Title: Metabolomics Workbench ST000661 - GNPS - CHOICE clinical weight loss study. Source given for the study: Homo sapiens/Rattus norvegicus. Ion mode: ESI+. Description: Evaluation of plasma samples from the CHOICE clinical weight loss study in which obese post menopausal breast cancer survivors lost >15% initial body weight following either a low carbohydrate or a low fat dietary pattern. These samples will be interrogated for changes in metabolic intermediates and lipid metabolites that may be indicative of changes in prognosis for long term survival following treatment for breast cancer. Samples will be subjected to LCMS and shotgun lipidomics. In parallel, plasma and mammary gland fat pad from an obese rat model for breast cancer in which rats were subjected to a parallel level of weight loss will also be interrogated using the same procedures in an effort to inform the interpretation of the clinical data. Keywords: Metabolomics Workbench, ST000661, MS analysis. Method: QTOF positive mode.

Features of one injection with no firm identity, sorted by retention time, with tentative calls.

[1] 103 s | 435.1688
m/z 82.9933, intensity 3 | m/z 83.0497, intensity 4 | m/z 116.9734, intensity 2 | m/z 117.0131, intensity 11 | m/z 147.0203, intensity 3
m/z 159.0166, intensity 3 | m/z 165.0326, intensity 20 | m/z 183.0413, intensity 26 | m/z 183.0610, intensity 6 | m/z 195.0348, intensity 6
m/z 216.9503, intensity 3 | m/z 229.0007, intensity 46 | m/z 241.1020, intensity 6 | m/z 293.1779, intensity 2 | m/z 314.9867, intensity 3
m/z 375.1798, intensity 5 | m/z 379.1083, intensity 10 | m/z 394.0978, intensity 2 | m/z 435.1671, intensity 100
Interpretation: Precursor loses C4H8 to 379.1083. By mass alone: 83.0497 C5H7O+. No confident formula. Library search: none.

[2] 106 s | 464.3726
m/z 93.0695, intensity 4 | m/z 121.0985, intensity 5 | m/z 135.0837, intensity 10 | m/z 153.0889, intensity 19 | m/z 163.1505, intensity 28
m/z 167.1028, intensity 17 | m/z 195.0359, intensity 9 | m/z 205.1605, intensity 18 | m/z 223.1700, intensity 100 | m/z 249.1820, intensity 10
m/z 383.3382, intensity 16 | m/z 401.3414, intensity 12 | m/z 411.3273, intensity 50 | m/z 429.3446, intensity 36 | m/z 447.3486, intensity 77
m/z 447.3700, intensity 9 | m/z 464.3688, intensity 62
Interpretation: Precursor loses NH3 to 447.3486. Tentative formulas, best first: C28H50NO4+ (51% of fragment height). If C28H50NO4+: main product ions: 447.3486 C28H47O4+, 411.3273 C28H43O2+, 401.3414 C27H45O2+, 223.1700 C14H23O2+. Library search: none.

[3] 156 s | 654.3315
m/z 337.0240, intensity 4 | m/z 393.0874, intensity 5, label C15H23O8P2+ | m/z 525.1802, intensity 14, label C25H35O8P2+ | m/z 581.2432, intensity 47, label C29H43O8P2+ | m/z 637.3055, intensity 100, label C33H51O8P2+
m/z 654.3322, intensity 15, label C33H54NO8P2+ precursor
Interpretation: [M+NH4]+ of C33H50O8P2; best candidate, uncertain: CC(C)(C)c1ccc(OP2(=O)OCC3(CO2)COP(=O)(Oc2ccc(C(C)(C)C)cc2C(C)(C)C)OC3)c(C(C)(C)C)c1. (p = 0.63).
Candidates for C33H50O8P2 [M+NH4]+, with the chance of each: CC(C)(C)c1ccc(OP2(=O)OCC3(CO2)COP(=O)(Oc2ccc(C(C)(C)C)cc2C(C)(C)C)OC3)c(C(C)(C)C)c1: 0.63; something else: 0.37

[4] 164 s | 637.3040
m/z 337.0240, intensity 6, label C11H15O8P2+ | m/z 393.0869, intensity 5, label C15H23O8P2+ | m/z 469.1162, intensity 3, label C21H27O8P2+ | m/z 525.1801, intensity 16, label C25H35O8P2+ | m/z 581.2430, intensity 57, label C29H43O8P2+
m/z 637.3054, intensity 100, label C33H51O8P2+ precursor
Interpretation: Best ion formula, uncertain: C33H51O8P2+. Another ion of the same compound would help confirm this. (p = 0.76)

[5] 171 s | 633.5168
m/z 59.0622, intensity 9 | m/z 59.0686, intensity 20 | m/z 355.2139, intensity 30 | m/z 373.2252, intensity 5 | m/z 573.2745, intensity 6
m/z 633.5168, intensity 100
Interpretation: Best ion formula, uncertain: C38H69N2O5+. Another ion of the same compound would help confirm this.

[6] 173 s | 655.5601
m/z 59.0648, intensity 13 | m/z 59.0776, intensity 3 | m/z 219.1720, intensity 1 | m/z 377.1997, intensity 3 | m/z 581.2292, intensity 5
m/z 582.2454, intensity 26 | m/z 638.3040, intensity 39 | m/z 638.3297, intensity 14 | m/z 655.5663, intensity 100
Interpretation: Best ion formula, uncertain: C38H75N2O6+. Another ion of the same compound would help confirm this.

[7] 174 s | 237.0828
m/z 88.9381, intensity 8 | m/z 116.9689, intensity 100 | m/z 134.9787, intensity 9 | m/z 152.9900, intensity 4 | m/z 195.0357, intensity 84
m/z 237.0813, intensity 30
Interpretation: Likely calcium adduct ion: CaC8H21O3S+. (p = 0.93)

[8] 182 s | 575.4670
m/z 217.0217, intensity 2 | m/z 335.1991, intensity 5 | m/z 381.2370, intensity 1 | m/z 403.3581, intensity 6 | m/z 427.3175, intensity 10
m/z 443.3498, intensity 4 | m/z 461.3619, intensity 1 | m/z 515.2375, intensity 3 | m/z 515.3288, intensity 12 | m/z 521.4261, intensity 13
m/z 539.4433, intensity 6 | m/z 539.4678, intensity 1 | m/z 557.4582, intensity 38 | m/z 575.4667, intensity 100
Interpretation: Best ion formula, uncertain: C36H63O5+. This scan alone may not settle the call.

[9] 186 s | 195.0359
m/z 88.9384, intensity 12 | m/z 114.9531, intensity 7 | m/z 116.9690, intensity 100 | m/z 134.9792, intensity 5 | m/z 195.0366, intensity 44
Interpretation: Likely inorganic or metal-containing ion. (p = 0.80)

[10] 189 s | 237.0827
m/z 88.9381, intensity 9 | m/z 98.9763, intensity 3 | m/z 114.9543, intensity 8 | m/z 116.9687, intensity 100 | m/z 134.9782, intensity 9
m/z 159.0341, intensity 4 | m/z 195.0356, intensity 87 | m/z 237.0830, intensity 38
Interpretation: Likely calcium adduct ion: CaC8H21O3S+. (p = 0.93)

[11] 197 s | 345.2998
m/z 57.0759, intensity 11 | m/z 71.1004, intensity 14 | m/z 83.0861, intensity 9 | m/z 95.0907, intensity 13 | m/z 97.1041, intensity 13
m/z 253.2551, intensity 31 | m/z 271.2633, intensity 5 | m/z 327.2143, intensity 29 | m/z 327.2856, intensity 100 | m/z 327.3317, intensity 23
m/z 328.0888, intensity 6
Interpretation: Best ion formula, uncertain: C20H41O4+. This scan alone may not settle the call. Some main peaks are unassigned, so the spectrum may be mixed.

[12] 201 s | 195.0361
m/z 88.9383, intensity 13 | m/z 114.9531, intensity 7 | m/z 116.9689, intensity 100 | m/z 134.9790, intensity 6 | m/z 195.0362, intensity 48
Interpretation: Likely inorganic or metal-containing ion. (p = 0.80)

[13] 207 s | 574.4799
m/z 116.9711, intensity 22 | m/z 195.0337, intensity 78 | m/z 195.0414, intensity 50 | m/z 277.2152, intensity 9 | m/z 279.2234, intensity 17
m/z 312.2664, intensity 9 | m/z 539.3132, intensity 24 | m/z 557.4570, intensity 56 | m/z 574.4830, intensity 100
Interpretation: Best ion formula, uncertain: C36H64NO4+. This scan alone may not settle the call.

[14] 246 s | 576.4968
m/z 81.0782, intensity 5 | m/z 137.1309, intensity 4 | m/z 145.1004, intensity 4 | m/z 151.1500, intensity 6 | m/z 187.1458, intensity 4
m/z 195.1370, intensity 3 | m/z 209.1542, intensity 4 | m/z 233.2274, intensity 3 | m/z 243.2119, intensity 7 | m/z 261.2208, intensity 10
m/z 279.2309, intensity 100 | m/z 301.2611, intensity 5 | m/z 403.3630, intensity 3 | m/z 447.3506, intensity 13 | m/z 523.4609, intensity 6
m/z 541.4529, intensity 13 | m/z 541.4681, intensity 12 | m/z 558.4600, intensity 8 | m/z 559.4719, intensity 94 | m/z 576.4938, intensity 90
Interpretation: Precursor loses NH3 to 559.4719. Tentative formulas, best first: C36H66NO4+ (54% of fragment height). Top candidate: [M+NH4]+ of C36H62O4. If C36H66NO4+: main product ions: 559.4719 C36H63O4+, 279.2309 C18H31O2+, 261.2208 C18H29O+, 243.2119 C18H27+. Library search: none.

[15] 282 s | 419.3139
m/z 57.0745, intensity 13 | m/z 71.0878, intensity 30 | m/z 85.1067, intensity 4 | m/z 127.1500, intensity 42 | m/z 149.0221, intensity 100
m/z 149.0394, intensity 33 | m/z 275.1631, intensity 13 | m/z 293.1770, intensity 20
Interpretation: Composition C26H43O4+; not identified further. This scan alone may not settle the call.

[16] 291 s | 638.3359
m/z 223.0514, intensity 3 | m/z 335.1779, intensity 4 | m/z 453.1244, intensity 7, label C21H27O7P2+ | m/z 509.1857, intensity 20, label C25H35O7P2+ | m/z 565.2474, intensity 14, label C29H43O7P2+
m/z 621.3089, intensity 100, label C33H51O7P2+ | m/z 638.3380, intensity 12, label C33H54NO7P2+ precursor
Interpretation: Best ion formula, uncertain: C33H54NO7P2+. (p = 0.59).
Candidates for C33H50O7P2 [M+NH4]+, with the chance of each: CC(C)(C)c1ccc(OP2OCC3(CO2)COP(=O)(Oc2ccc(C(C)(C)C)cc2C(C)(C)C)OC3)c(C(C)(C)C)c1: 0.39; something else: 0.61

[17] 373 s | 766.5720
m/z 184.0725, intensity 26, label C9H12O4+• | m/z 623.5062, intensity 7, label C41H67O4+ | m/z 624.5056, intensity 13 | m/z 625.5109, intensity 70 | m/z 766.5715, intensity 100, label C44H81NO7P+ precursor
Interpretation: Best ion formula, uncertain: C44H81NO7P+. (p = 0.82)

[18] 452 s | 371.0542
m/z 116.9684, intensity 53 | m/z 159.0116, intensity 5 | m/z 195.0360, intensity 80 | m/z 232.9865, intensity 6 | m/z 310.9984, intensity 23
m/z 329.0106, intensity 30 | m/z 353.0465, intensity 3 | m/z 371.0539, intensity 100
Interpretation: Likely metal adduct ion. (p = 0.78)

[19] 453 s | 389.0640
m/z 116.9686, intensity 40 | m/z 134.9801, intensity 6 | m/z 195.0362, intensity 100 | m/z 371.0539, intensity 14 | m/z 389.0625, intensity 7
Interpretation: The ion at 195.0362 would be the monomer if this is a proton-bound dimer. Precursor loses H2O to 371.0539. No confident formula. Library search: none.

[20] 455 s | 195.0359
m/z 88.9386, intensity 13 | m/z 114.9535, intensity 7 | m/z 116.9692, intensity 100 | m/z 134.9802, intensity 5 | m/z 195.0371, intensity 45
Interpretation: Likely inorganic or metal-containing ion. (p = 0.80)

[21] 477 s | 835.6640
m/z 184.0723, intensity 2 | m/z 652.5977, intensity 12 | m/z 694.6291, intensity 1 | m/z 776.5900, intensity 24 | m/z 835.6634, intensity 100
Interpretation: Composition C47H93N2NaO6P+; not identified further. This scan alone may not settle the call.

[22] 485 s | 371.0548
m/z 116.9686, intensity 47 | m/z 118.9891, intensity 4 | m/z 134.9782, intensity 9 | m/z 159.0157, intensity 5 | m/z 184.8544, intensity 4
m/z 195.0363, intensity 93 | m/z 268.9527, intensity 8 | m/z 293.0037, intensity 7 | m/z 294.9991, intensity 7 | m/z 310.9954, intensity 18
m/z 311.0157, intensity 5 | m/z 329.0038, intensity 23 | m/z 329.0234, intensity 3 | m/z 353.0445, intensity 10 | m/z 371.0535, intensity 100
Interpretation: Likely metal adduct ion. (p = 0.78)
